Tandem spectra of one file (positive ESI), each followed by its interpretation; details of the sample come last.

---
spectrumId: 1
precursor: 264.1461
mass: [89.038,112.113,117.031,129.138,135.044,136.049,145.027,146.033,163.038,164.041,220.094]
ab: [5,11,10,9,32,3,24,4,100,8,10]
Formula candidates: C12H18N5O2+ 0.56. Assuming C12H18N5O2+: fragments: 135.044 C8H7O2+, 112.113 C7H14N+, 89.038 C7H5+. Eluted at 3.0 min.

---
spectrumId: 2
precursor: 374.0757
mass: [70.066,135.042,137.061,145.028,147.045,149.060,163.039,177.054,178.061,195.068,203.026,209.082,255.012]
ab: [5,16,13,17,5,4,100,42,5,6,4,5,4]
Formula candidates: C13H17N3O8P+ 0.33. Eluted at 3.1 min.

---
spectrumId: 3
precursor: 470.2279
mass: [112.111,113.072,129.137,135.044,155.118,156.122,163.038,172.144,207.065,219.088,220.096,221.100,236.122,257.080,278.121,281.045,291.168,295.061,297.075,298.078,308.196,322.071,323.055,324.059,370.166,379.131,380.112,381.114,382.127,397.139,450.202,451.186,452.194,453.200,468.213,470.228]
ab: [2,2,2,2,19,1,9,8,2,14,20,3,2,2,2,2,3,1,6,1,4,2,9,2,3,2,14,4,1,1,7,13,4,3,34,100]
Likely formula C25H31N3O6 ([M+H]+, ion C25H32N3O6+). This scan alone may not settle the call. (p = 0.90). Eluted at 3.1 min.

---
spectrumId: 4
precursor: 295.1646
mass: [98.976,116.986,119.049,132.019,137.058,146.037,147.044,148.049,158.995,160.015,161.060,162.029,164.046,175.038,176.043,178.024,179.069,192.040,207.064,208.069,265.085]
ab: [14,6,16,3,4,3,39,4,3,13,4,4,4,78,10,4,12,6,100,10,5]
Peaks explained: 207.064 C11H11O4+, 147.044 C9H7O2+. [M+H]+ of C15H22N2O4, probably Sinapoylputrescine, COc1cc(C=CC(=O)NCCCCN)cc(OC)c1O. (p = 0.75). Eluted at 3.2 min.
Chance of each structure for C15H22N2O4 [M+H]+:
- 75% Sinapoylputrescine, COc1cc(C=CC(=O)NCCCCN)cc(OC)c1O
- 25% none of these

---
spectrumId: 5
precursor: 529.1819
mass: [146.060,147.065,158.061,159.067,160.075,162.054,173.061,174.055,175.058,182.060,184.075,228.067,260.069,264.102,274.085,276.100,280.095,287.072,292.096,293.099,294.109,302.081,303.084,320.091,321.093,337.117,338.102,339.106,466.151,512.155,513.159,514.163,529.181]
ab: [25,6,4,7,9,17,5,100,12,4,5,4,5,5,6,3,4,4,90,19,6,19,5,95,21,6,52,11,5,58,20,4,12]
Precursor loses NH3 to 512.155. Formula candidates: C26H29N2O10+ 0.33. Eluted at 3.2 min.

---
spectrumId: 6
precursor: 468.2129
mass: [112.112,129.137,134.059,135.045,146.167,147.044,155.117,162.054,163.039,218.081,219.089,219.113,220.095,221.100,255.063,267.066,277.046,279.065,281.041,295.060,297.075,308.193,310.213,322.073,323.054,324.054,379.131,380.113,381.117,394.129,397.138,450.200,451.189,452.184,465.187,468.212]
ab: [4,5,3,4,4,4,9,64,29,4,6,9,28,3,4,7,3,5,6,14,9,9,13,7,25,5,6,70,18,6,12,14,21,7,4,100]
Precursor loses NH3 to 451.189, H2O to 450.200. Fragments with one fitting formula: 146.167 C7H20N3+, 129.137 C7H17N2+, 112.112 C7H14N+. Formula candidates: C25H30N3O6+ 0.79; C17H34N5O8S+ 0.09. If right, neutral C25H29N3O6, [M+H]+. Eluted at 3.2 min.

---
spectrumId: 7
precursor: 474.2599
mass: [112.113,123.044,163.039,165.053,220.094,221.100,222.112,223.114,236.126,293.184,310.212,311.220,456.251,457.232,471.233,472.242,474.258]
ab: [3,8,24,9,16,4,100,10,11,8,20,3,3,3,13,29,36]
Tentatively Di-dihydrocaffeoyl spermidine, O=C(CCc1ccc(O)c(O)c1)NCCCCNCCCNC(=O)CCc1ccc(O)c(O)c1 (C25H35N3O6, [M+H]+). Likely class: Phenols. (p = 0.64). Eluted at 3.2 min.
Chance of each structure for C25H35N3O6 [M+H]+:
- 64% Di-dihydrocaffeoyl spermidine, O=C(CCc1ccc(O)c(O)c1)NCCCCNCCCNC(=O)CCc1ccc(O)c(O)c1
- 17% NCCCCN(CCCNC(=O)CCc1ccc(O)c(O)c1)C(=O)CCc1ccc(O)c(O)c1
- 10% NCCCN(CCCCNC(=O)CCc1ccc(O)c(O)c1)C(=O)CCc1ccc(O)c(O)c1
- 7% NCCCNCCCCN(C(=O)CCc1ccc(O)c(O)c1)C(=O)CCc1ccc(O)c(O)c1
- 2% none of these

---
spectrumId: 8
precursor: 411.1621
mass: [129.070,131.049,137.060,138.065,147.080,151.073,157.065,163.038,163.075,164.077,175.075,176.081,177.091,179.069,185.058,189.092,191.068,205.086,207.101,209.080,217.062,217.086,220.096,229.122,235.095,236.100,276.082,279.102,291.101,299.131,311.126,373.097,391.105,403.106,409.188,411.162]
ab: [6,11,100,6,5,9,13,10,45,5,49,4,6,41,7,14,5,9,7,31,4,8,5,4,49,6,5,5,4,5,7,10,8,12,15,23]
Likely formula C18H28O9 ([M+Na]+, ion C18H28NaO9+). This scan alone may not settle the call. (p = 0.81). Eluted at 3.2 min.
Chance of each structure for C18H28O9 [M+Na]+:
- 8% beta-Glucopyranosyl-11-hydroxyjasmonic acid, CC(C=CCC1C(=O)CCC1CC(=O)O)OC1OC(CO)C(O)C(O)C1O
- 6% CC=CC(CC1C(=O)CCC1CC(=O)O)OC1OC(CO)C(O)C(O)C1O
- 86% none of these

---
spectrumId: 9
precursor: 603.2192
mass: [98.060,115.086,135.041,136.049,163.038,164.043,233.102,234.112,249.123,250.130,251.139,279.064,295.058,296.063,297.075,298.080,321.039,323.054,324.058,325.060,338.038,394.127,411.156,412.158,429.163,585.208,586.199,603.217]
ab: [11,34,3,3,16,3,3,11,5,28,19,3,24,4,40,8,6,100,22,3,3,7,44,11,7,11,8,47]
Precursor loses H2O to 585.208. Main product ions: 251.139 C13H19N2O3+, 234.112 C13H16NO3+, 163.038 C9H7O3+, 115.086 C5H11N2O+. Best ion formula, uncertain: C29H35N2O12+. (p = 0.70). Eluted at 3.3 min.

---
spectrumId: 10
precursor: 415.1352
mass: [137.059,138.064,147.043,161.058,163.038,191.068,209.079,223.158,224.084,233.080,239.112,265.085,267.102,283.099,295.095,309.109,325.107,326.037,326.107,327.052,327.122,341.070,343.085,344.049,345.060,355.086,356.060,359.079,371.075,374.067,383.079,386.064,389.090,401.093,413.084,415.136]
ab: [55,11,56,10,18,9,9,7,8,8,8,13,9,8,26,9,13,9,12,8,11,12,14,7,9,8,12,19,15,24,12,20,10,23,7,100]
Tentatively 2,3-dihydroxypropyl benzoate, O=C(OCC(O)CO)c1ccccc1 (C10H12O4, [2M+Na]+). This ion alone may not settle the call. (p = 0.51). Eluted at 3.3 min.

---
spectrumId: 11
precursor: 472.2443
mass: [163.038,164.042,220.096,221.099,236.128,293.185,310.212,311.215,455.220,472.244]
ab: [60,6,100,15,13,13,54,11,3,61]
Tentatively O=C(C=Cc1ccc(O)c(O)c1)NCCCNCCCCNC(=O)CCc1ccc(O)c(O)c1 (C25H33N3O6, [M+H]+). Likely class: Phenols. (p = 0.64). Eluted at 3.3 min.
Chance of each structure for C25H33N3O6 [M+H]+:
- 64% O=C(C=Cc1ccc(O)c(O)c1)NCCCNCCCCNC(=O)CCc1ccc(O)c(O)c1
- 36% none of these

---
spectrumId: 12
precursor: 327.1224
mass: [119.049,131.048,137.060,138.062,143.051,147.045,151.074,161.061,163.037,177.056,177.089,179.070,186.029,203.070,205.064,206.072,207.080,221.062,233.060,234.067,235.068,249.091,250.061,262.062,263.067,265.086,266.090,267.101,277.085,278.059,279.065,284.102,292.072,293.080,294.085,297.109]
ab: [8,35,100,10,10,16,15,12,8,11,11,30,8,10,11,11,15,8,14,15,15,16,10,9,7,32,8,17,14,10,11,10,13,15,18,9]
Precursor loses C2H4O2 to 267.101. Fragments: 265.086 C17H13O3+, 137.060 C8H9O2+, 131.048 C9H7O+. Best ion formula, uncertain: C19H19O5+. (p = 0.56). Eluted at 3.4 min.

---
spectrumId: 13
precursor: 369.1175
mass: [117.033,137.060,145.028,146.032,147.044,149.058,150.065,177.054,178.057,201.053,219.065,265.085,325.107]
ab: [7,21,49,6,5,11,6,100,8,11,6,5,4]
Peaks explained: 201.053 C12H9O3+, 177.054 C10H9O3+, 149.058 C9H9O2+, 145.028 C9H5O2+, 137.060 C8H9O2+, 117.033 C8H5O+. Likely 3-O-Feruloylquinic acid, COc1cc(C=CC(=O)OC2CC(O)(C(=O)O)CC(O)C2O)ccc1O or a close isomer (C17H20O9, [M+H]+). (p = 0.74). Eluted at 3.4 min.
Chance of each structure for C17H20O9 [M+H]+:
- 10% COc1cc(C=CC(=O)C2(O)C(O)CC(O)(C(=O)O)CC2O)ccc1O
- 9% 3-O-Feruloylquinic acid, COc1cc(C=CC(=O)OC2CC(O)(C(=O)O)CC(O)C2O)ccc1O
- 6% COc1cc(C=CC(=O)C2(O)CC(O)(C(=O)O)CC(O)C2O)ccc1O
- 5% COC(=O)C1OCC(OC(=O)C=Cc2ccc(O)c(OC)c2)C(O)C1O
- 3% COc1cc(C=CC(=O)C2C(O)C(O)C(O)CC2(O)C(=O)O)ccc1O
- 67% none of these

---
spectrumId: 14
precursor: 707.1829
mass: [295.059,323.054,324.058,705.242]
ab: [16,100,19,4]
Likely formula C32H34O18 ([M+H]+, ion C32H35O18+). (p = 0.80). Eluted at 3.5 min.
Chance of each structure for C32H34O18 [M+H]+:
- 15% O=C(C=Cc1cc(O)c2c(c1)C(C(=O)OC1CC(O)(C(=O)O)CC(O)C1O)C(c1ccc(O)c(O)c1)O2)OC1CC(O)(C(=O)O)CC(O)C1O
- 14% O=C(OC1CC(O)(C(=O)O)CC(O)C1O)C1=Cc2cc(O)c(O)cc2C(c2ccc(O)c(O)c2)C1C(=O)OC1CC(O)(C(=O)O)CC(O)C1O
- 9% O=C(C=Cc1cc(O)c(O)c(-c2cc(C=CC(=O)OC3CC(O)(C(=O)O)CC(O)C3O)cc(O)c2O)c1)OC1CC(O)(C(=O)O)CC(O)C1O
- 7% O=C(C=Cc1ccc(O)c2c1C(C(=O)OC1CC(O)(C(=O)O)CC(O)C1O)C(c1ccc(O)c(O)c1)O2)OC1CC(O)(C(=O)O)CC(O)C1O
- 7% O=C(C=Cc1cc(O)c(O)cc1-c1cc(O)c(O)cc1C=CC(=O)OC1CC(O)(C(=O)O)CC(O)C1O)OC1CC(O)(C(=O)O)CC(O)C1O
- 48% none of these

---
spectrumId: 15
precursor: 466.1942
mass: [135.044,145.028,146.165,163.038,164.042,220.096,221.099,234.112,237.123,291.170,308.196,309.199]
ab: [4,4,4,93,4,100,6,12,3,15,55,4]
Assigned ions: 220.096 C12H14NO3+, 163.038 C9H7O3+. Best ion formula, uncertain: C25H28N3O6+. (p = 0.77). Eluted at 3.5 min.

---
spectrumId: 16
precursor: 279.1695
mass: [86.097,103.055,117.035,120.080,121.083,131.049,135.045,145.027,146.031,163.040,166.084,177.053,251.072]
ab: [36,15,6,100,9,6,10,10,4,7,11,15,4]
Tentatively H-Phe-Leu-OH, CC(C)CC(NC(=O)C(N)Cc1ccccc1)C(=O)O or a related isomer (C15H22N2O3, [M+H]+). Likely class: Carboxylic acids and derivatives. (p = 0.53). Eluted at 3.5 min.

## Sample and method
Source given for the study: food metagenome
Acquired on: maXis
Preparation in this study: Global FoodOmics ethanol extraction; C18 reversed-phase UHPLC; Bruker maXis Impact QTOF, positive polarity data-dependent LC-MS/MS.
Study design: Untargeted LC-MS/MS foodomics survey of many different foods (plants, meats, fish, teas, nuts) extracted with ethanol. Each sample is a different food item, so the design is a catalogue of food types rather than an intervention.
Food type: Eggplant_raw
Method: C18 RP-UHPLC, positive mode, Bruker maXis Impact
Setting: food
Extract: ethanol
Material: eggplant
Dataset: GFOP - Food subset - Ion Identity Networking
